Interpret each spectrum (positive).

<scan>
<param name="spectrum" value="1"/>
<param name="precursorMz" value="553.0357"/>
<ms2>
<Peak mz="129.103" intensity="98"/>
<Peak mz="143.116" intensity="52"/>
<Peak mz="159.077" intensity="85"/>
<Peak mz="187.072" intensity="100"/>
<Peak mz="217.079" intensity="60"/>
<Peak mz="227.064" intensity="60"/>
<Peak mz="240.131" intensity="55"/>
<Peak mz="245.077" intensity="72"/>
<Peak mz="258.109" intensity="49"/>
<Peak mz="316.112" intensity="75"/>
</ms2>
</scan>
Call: No annotation. It comes off at 3.4 min.

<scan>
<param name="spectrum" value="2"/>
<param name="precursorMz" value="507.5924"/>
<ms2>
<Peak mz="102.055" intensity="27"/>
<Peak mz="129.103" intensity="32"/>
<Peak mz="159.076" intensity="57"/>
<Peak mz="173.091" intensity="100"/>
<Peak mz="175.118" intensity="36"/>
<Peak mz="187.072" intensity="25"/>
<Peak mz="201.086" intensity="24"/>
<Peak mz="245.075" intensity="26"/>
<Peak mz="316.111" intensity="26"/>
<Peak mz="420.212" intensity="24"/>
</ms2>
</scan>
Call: Fragments with one fitting formula: 102.055 C4H8NO2+. It comes off at 3.4 min.

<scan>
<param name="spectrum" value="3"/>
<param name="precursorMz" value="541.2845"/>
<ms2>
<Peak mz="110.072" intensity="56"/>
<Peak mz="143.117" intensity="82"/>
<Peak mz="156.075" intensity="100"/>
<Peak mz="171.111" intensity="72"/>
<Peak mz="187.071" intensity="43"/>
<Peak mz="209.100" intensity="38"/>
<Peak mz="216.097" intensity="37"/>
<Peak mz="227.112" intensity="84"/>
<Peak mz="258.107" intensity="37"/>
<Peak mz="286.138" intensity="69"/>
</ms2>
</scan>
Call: Not annotated. It comes off at 3.4 min.

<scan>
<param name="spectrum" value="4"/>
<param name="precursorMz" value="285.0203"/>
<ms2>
<Peak mz="92.049" intensity="22" ann="C6H6N+ (piece *c1ccc(N)cc1)"/>
<Peak mz="93.052" intensity="5"/>
<Peak mz="108.044" intensity="100" ann="C6H6NO+ (C4H4ClN3OS lost)"/>
<Peak mz="109.047" intensity="6"/>
<Peak mz="130.016" intensity="19" ann="C4H5ClN3+ (piece *Nc1ccc(Cl)nn1)"/>
<Peak mz="132.013" intensity="5"/>
<Peak mz="156.011" intensity="93" ann="C6H6NO2S+ (piece *S(=O)(=O)c1ccc(N)cc1)"/>
<Peak mz="157.014" intensity="10"/>
<Peak mz="158.007" intensity="4"/>
<Peak mz="184.076" intensity="4"/>
</ms2>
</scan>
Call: [M+H]+ of C10H9ClN4O2S, probably Sulfachloropyridazine, Nc1ccc(S(=O)(=O)Nc2ccc(Cl)nn2)cc1. Likely class: Benzene and substituted derivatives. (p = 0.77). It comes off at 3.4 min.
Structure candidates for C10H9ClN4O2S [M+H]+, most likely first: Sulfachloropyridazine, Nc1ccc(S(=O)(=O)Nc2ccc(Cl)nn2)cc1: 0.77 | Sulfaclozine, Nc1ccc(S(=O)(=O)Nc2cncc(Cl)n2)cc1: 0.04 | none of these: 0.19

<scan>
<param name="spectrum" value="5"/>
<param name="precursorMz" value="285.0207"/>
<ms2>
<Peak mz="92.050" intensity="20" ann="C6H6N+ (piece *c1ccc(N)cc1)"/>
<Peak mz="108.045" intensity="100" ann="C6H6NO+ (C4H4ClN3OS lost)"/>
<Peak mz="109.047" intensity="7"/>
<Peak mz="130.017" intensity="12" ann="C4H5ClN3+ (piece *Nc1ccc(Cl)nn1)"/>
<Peak mz="156.011" intensity="83" ann="C6H6NO2S+ (piece *S(=O)(=O)c1ccc(N)cc1)"/>
<Peak mz="157.014" intensity="8"/>
</ms2>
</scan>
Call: [M+H]+ of C10H9ClN4O2S, probably Sulfachloropyridazine, Nc1ccc(S(=O)(=O)Nc2ccc(Cl)nn2)cc1. Likely class: Benzene and substituted derivatives. (p = 0.78). It comes off at 3.5 min.
Structure candidates for C10H9ClN4O2S [M+H]+, most likely first: Sulfachloropyridazine, Nc1ccc(S(=O)(=O)Nc2ccc(Cl)nn2)cc1: 0.78 | Sulfaclozine, Nc1ccc(S(=O)(=O)Nc2cncc(Cl)n2)cc1: 0.04 | none of these: 0.18

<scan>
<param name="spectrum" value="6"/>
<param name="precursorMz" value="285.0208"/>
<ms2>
<Peak mz="92.049" intensity="18" ann="C6H6N+ (piece *c1ccc(N)cc1)"/>
<Peak mz="108.045" intensity="100" ann="C6H6NO+ (C4H4ClN3OS lost)"/>
<Peak mz="109.048" intensity="6"/>
<Peak mz="130.017" intensity="12" ann="C4H5ClN3+ (piece *Nc1ccc(Cl)nn1)"/>
<Peak mz="156.011" intensity="77" ann="C6H6NO2S+ (piece *S(=O)(=O)c1ccc(N)cc1)"/>
<Peak mz="157.013" intensity="6"/>
<Peak mz="158.006" intensity="4"/>
</ms2>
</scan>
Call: [M+H]+ of C10H9ClN4O2S, probably Sulfachloropyridazine, Nc1ccc(S(=O)(=O)Nc2ccc(Cl)nn2)cc1. Likely class: Benzene and substituted derivatives. (p = 0.78). It comes off at 3.5 min.
Structure candidates for C10H9ClN4O2S [M+H]+, most likely first: Sulfachloropyridazine, Nc1ccc(S(=O)(=O)Nc2ccc(Cl)nn2)cc1: 0.78 | Sulfaclozine, Nc1ccc(S(=O)(=O)Nc2cncc(Cl)n2)cc1: 0.04 | none of these: 0.18

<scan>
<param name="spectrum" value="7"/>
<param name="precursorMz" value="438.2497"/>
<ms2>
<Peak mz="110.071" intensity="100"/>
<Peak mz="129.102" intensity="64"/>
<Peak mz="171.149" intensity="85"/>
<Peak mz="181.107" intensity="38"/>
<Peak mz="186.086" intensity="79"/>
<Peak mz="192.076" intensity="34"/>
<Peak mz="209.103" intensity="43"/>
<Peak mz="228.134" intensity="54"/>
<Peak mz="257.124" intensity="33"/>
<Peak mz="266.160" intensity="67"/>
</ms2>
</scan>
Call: No confident match or formula. It comes off at 3.7 min.

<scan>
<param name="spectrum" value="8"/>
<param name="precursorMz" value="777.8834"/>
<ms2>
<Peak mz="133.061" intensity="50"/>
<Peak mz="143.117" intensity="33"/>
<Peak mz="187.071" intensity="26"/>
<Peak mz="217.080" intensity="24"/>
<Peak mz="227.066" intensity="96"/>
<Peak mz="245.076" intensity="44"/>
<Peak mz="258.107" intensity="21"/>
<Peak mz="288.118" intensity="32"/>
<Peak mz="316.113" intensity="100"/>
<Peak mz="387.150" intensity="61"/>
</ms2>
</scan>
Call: No annotation. It comes off at 3.7 min.

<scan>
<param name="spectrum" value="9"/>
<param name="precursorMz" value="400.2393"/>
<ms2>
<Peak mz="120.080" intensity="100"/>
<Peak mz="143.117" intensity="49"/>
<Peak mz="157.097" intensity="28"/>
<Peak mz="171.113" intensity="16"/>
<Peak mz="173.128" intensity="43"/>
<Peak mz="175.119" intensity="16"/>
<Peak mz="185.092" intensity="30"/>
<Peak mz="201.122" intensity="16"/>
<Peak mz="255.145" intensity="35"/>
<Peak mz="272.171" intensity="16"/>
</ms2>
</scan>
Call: Unassigned. It comes off at 3.9 min.

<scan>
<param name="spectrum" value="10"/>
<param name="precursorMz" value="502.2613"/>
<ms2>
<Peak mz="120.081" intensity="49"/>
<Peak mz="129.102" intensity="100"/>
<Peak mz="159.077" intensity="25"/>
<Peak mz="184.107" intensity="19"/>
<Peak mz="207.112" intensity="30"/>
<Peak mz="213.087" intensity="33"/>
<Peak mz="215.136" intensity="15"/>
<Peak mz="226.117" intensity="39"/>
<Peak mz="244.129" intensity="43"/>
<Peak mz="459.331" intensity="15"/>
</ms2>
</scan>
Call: Unassigned. It comes off at 4.0 min.

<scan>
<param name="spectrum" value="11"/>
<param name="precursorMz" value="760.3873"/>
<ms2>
<Peak mz="110.072" intensity="23" ann="C5H8N3+"/>
<Peak mz="129.102" intensity="38"/>
<Peak mz="183.149" intensity="45" ann="C10H19N2O+"/>
<Peak mz="211.144" intensity="49" ann="C11H19N2O2+"/>
<Peak mz="217.079" intensity="32"/>
<Peak mz="282.183" intensity="24"/>
<Peak mz="445.226" intensity="100"/>
<Peak mz="446.233" intensity="36"/>
<Peak mz="516.264" intensity="23"/>
<Peak mz="655.352" intensity="24"/>
</ms2>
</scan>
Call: Best ion formula, uncertain: C33H58N7O11S+. A better scan would help confirm this. (p = 0.73). It comes off at 4.0 min.

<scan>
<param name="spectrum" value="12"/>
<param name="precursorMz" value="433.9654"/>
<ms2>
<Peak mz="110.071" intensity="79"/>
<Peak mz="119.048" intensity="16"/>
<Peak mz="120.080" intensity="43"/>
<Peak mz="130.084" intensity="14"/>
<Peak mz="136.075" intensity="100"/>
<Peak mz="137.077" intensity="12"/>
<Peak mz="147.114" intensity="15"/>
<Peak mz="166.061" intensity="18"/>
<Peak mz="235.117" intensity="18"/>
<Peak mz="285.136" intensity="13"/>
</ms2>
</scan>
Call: Unknown. It comes off at 4.1 min.

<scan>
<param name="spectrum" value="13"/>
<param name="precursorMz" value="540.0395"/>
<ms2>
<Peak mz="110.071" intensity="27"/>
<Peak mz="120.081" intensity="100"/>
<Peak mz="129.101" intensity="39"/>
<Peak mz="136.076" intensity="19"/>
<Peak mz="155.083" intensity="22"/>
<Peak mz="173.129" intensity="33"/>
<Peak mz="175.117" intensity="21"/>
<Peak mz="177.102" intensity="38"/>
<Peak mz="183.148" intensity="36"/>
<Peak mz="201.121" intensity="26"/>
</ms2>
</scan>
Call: No confident match or formula. It comes off at 4.3 min.

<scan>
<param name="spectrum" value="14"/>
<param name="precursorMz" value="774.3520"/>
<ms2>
<Peak mz="129.102" intensity="22"/>
<Peak mz="158.045" intensity="29"/>
<Peak mz="201.123" intensity="20" ann="C9H17N2O3+"/>
<Peak mz="231.060" intensity="83"/>
<Peak mz="273.072" intensity="38"/>
<Peak mz="388.097" intensity="100"/>
<Peak mz="473.188" intensity="32"/>
<Peak mz="501.181" intensity="96"/>
<Peak mz="502.186" intensity="22"/>
<Peak mz="572.222" intensity="38" ann="C23H34N5O12+"/>
</ms2>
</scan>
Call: Best ion formula, uncertain: C32H52N7O15+. (p = 0.55). It comes off at 4.5 min.

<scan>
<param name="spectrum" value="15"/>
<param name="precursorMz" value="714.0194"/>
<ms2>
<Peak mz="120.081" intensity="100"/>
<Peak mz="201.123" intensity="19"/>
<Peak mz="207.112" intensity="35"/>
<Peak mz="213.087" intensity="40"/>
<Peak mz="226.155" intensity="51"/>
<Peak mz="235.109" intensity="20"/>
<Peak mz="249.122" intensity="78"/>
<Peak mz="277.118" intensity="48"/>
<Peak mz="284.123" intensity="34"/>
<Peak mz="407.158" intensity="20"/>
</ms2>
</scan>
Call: Unknown. It comes off at 4.5 min.

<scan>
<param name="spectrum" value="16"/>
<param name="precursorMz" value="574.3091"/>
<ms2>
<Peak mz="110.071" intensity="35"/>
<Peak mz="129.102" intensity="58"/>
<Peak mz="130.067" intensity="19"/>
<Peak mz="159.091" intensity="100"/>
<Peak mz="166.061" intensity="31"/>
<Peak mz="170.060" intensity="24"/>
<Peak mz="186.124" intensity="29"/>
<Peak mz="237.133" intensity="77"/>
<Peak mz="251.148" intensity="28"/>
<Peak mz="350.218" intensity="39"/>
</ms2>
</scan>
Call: Unassigned. It comes off at 4.7 min.

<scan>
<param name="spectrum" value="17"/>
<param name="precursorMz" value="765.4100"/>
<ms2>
<Peak mz="129.102" intensity="49"/>
<Peak mz="159.092" intensity="39" ann="C10H11N2+"/>
<Peak mz="166.061" intensity="38" ann="C7H8N3O2+"/>
<Peak mz="186.124" intensity="26" ann="C8H16N3O2+"/>
<Peak mz="201.126" intensity="29"/>
<Peak mz="228.131" intensity="27" ann="C5H18N5O5+"/>
<Peak mz="237.132" intensity="100"/>
<Peak mz="240.133" intensity="27" ann="C11H18N3O3+"/>
<Peak mz="300.152" intensity="28"/>
<Peak mz="350.220" intensity="35"/>
</ms2>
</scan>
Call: Best ion formula, uncertain: C35H57N8O11+. This ion alone may not settle the call. (p = 0.58). It comes off at 4.7 min.

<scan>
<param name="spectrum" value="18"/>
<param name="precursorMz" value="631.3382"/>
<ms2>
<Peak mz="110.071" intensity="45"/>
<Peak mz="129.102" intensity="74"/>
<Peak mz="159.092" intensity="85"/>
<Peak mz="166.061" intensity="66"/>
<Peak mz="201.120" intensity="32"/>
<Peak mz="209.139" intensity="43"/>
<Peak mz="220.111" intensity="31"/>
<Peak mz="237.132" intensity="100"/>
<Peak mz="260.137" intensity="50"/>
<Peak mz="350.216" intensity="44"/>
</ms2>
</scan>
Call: Unknown. It comes off at 5.0 min.

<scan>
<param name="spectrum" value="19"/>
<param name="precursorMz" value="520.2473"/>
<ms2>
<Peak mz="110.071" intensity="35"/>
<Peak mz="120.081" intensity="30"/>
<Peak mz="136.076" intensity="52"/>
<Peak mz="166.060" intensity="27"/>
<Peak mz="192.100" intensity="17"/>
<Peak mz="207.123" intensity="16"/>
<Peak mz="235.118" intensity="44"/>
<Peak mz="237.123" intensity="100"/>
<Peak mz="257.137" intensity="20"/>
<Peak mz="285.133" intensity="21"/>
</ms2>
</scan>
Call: Unassigned. It comes off at 5.1 min.

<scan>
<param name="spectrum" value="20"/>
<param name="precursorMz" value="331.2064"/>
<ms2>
<Peak mz="137.043" intensity="21" ann="C8H9S+ (C8H22N2O3 lost)"/>
<Peak mz="139.066" intensity="19"/>
<Peak mz="210.185" intensity="61" ann="C13H24NO+ (C3H7NO2S lost)"/>
<Peak mz="211.193" intensity="23"/>
<Peak mz="234.189" intensity="29" ann="C12H28NOS+ (C4H3NO2 lost)"/>
<Peak mz="236.203" intensity="17" ann="C15H26NO+ (CH5NO2S lost)"/>
<Peak mz="268.175" intensity="100"/>
<Peak mz="269.175" intensity="17"/>
<Peak mz="286.185" intensity="43" ann="C15H28NO2S+ (CH3NO lost)"/>
<Peak mz="314.177" intensity="37" ann="C16H28NO3S+ (NH3 lost)"/>
</ms2>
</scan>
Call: Ion formula C16H31N2O3S+; adduct and structure open. Likely class: Carboxylic acids and derivatives. A better scan would help confirm this. (p = 0.93). It comes off at 5.1 min.

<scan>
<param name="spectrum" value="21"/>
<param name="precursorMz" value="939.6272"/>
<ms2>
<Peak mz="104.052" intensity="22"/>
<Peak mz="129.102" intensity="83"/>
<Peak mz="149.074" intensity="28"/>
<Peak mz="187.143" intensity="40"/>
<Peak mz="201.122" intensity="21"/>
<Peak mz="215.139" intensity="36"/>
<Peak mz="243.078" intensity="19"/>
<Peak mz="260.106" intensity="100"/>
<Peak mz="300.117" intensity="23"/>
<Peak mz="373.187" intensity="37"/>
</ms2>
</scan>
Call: Unknown. It comes off at 5.3 min.

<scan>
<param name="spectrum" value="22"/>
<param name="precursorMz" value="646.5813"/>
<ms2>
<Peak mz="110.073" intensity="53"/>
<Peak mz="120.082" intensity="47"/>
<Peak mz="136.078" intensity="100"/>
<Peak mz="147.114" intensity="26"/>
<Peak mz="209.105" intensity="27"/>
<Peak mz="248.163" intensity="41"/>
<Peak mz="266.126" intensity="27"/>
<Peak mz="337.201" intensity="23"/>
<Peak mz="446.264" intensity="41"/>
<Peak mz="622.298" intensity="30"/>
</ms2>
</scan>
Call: No confident match or formula. It comes off at 5.5 min.

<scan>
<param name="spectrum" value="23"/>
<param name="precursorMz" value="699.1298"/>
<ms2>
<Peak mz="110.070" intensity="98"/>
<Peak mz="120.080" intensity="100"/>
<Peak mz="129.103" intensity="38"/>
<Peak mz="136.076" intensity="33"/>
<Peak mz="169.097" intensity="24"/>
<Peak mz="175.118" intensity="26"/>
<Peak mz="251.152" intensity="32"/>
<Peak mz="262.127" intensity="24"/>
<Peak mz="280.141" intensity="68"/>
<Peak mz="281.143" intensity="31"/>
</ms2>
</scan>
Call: Unknown. It comes off at 6.2 min.

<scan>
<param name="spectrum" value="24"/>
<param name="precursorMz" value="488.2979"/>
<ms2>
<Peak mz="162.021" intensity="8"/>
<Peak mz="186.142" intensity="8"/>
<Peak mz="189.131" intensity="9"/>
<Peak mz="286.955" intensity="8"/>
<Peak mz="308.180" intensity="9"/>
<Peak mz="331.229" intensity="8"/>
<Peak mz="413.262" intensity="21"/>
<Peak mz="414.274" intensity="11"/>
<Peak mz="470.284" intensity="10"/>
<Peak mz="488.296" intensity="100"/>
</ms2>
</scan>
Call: Best ion formula, uncertain: C26H43NNaO6+. It comes off at 6.3 min.

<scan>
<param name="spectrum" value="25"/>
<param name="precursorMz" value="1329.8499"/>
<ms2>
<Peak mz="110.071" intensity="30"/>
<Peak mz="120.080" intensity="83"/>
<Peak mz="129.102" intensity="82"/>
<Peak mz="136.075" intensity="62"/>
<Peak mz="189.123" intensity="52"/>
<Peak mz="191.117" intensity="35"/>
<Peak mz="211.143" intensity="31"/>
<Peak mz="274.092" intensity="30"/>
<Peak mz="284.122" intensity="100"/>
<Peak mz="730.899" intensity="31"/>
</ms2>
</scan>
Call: Not annotated. It comes off at 6.5 min.

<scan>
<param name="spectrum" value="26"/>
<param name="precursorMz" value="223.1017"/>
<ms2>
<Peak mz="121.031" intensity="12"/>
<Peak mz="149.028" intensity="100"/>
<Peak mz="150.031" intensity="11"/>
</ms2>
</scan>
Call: Candidate ion formulas, none certain: C9H19O4S+ (score 0.09, explains 78%). It comes off at 6.7 min.

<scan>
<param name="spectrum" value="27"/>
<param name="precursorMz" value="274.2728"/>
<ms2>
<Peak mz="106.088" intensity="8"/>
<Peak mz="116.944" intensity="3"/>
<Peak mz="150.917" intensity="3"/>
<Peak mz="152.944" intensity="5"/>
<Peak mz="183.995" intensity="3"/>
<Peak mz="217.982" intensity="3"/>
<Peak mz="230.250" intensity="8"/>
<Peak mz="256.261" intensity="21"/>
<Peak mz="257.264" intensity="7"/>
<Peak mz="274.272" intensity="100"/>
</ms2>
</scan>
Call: Best ion formula, uncertain: C16H36NO2+. It comes off at 7.0 min.

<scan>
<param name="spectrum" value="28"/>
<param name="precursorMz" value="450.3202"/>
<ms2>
<Peak mz="158.081" intensity="23" ann="C7H12NO3+"/>
<Peak mz="175.148" intensity="20" ann="C13H19+"/>
<Peak mz="177.126" intensity="23" ann="C12H17O+"/>
<Peak mz="189.163" intensity="17" ann="C14H21+"/>
<Peak mz="201.163" intensity="37" ann="C15H21+"/>
<Peak mz="215.179" intensity="29" ann="C16H23+"/>
<Peak mz="321.257" intensity="27" ann="C24H33+ (C2H11NO5 lost)"/>
<Peak mz="339.268" intensity="51" ann="C24H35O+ (C2H9NO4 lost)"/>
<Peak mz="414.299" intensity="100" ann="C26H40NO3+ (2 H2O lost)"/>
<Peak mz="415.303" intensity="26"/>
</ms2>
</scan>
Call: Tentatively Glycoursodeoxycholic acid, CC(CCC(=O)NCC(=O)O)C1CCC2C3C(O)CC4CC(O)CCC4(C)C3CCC12C (C26H43NO5, [M+H]+). Likely class: Steroids and steroid derivatives. (p = 0.68). It comes off at 7.0 min.
Structure candidates for C26H43NO5 [M+H]+, most likely first: Glycoursodeoxycholic acid, CC(CCC(=O)NCC(=O)O)C1CCC2C3C(O)CC4CC(O)CCC4(C)C3CCC12C: 0.68 | glycodeoxycholic acid, CC(CCC(=O)NCC(=O)O)C1CCC2C3CCC4CC(O)CCC4(C)C3CC(O)C12C: 0.03 | none of these: 0.29

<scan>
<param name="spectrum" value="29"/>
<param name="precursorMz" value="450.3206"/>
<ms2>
<Peak mz="158.081" intensity="22" ann="C7H12NO3+"/>
<Peak mz="159.116" intensity="16" ann="C12H15+"/>
<Peak mz="201.163" intensity="19" ann="C15H21+"/>
<Peak mz="211.148" intensity="22" ann="C16H19+"/>
<Peak mz="215.179" intensity="26" ann="C16H23+"/>
<Peak mz="229.158" intensity="18" ann="C16H21O+"/>
<Peak mz="321.257" intensity="44" ann="C24H33+ (C2H11NO5 lost)"/>
<Peak mz="339.267" intensity="69" ann="C24H35O+ (C2H9NO4 lost)"/>
<Peak mz="414.300" intensity="100" ann="C26H40NO3+ (2 H2O lost)"/>
<Peak mz="415.302" intensity="24"/>
</ms2>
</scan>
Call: Tentatively Glycoursodeoxycholic acid, CC(CCC(=O)NCC(=O)O)C1CCC2C3C(O)CC4CC(O)CCC4(C)C3CCC12C (C26H43NO5, [M+H]+). Likely class: Steroids and steroid derivatives. (p = 0.67). It comes off at 7.2 min.
Structure candidates for C26H43NO5 [M+H]+, most likely first: Glycoursodeoxycholic acid, CC(CCC(=O)NCC(=O)O)C1CCC2C3C(O)CC4CC(O)CCC4(C)C3CCC12C: 0.67 | glycodeoxycholic acid, CC(CCC(=O)NCC(=O)O)C1CCC2C3CCC4CC(O)CCC4(C)C3CC(O)C12C: 0.03 | none of these: 0.30

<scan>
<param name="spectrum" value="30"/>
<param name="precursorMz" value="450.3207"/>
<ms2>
<Peak mz="135.117" intensity="24" ann="C10H15+"/>
<Peak mz="158.080" intensity="24" ann="C7H12NO3+"/>
<Peak mz="161.132" intensity="25" ann="C12H17+"/>
<Peak mz="211.148" intensity="23" ann="C16H19+"/>
<Peak mz="215.179" intensity="34" ann="C16H23+"/>
<Peak mz="229.158" intensity="27" ann="C16H21O+"/>
<Peak mz="321.257" intensity="61" ann="C24H33+ (C2H11NO5 lost)"/>
<Peak mz="339.268" intensity="78" ann="C24H35O+ (C2H9NO4 lost)"/>
<Peak mz="414.300" intensity="100" ann="C26H40NO3+ (2 H2O lost)"/>
<Peak mz="415.301" intensity="26"/>
</ms2>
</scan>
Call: Tentatively Glycoursodeoxycholic acid, CC(CCC(=O)NCC(=O)O)C1CCC2C3C(O)CC4CC(O)CCC4(C)C3CCC12C (C26H43NO5, [M+H]+). Likely class: Steroids and steroid derivatives. (p = 0.67). It comes off at 7.2 min.
Structure candidates for C26H43NO5 [M+H]+, most likely first: Glycoursodeoxycholic acid, CC(CCC(=O)NCC(=O)O)C1CCC2C3C(O)CC4CC(O)CCC4(C)C3CCC12C: 0.67 | glycodeoxycholic acid, CC(CCC(=O)NCC(=O)O)C1CCC2C3CCC4CC(O)CCC4(C)C3CC(O)C12C: 0.03 | none of these: 0.30

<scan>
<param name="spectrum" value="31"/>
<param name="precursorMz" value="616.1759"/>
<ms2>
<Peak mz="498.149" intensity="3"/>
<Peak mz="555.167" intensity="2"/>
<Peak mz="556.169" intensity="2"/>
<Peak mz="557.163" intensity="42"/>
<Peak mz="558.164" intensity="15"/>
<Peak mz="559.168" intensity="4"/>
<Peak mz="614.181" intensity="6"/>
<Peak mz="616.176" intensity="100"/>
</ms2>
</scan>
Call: Candidate ion formulas, none certain: C28H30N3O13+ (score 0.08, explains 85%). It comes off at 7.2 min.

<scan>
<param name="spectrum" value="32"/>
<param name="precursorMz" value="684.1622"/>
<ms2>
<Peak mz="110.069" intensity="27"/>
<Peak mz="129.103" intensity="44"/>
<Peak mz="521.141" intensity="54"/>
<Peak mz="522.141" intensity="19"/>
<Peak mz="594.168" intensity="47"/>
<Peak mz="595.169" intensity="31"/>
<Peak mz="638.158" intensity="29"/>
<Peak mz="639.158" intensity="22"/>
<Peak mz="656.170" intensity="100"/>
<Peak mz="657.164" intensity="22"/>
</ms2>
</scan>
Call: Losses from the precursor: CO to 656.170, CH2O2 to 638.158. It comes off at 7.3 min.

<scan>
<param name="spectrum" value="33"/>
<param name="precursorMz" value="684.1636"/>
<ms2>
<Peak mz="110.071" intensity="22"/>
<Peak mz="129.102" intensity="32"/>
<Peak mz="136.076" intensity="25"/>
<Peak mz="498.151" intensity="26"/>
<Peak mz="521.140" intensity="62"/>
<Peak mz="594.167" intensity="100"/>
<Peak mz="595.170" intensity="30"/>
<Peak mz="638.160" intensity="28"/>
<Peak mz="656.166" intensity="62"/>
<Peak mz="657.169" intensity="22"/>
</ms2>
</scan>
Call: Losses from the precursor: CO to 656.166, CH2O2 to 638.160. It comes off at 7.3 min.

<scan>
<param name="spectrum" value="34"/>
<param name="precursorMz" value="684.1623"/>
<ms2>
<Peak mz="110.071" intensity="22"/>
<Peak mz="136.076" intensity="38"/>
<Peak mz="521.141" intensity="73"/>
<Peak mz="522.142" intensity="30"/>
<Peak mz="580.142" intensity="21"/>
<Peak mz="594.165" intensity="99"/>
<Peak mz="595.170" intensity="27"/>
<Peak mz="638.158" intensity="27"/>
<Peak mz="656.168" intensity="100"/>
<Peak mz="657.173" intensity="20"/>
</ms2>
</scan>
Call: Losses from the precursor: CO to 656.168, CH2O2 to 638.158. It comes off at 7.4 min.

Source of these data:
Sample origin: Homo sapiens
Instrument: maXis
Sample: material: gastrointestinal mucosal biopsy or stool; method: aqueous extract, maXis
Data set: Human dataset
